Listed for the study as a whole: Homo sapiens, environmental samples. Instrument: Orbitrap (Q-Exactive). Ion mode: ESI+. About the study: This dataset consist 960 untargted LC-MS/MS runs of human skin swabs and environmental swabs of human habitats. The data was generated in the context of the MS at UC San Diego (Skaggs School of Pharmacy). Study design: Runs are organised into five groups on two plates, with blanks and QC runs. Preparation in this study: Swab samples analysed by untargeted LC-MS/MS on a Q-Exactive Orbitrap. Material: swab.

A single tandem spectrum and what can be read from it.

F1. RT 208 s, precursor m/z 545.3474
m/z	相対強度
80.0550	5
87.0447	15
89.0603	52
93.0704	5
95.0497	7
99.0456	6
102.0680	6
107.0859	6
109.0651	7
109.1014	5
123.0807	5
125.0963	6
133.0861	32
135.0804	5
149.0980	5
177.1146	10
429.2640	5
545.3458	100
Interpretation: Tentative composition C32H49O7+. Confidence 0.63.
Fragment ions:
- 87.0447 C4H7O2+
- 93.0704 C7H9+
- 95.0497 C6H7O+
- 107.0859 C8H11+
- 109.0651 C7H9O+
- 109.1014 C8H13+
- 429.2640 C26H37O5+ loss of C6H12O2
- 545.3458 C32H49O7+ precursor
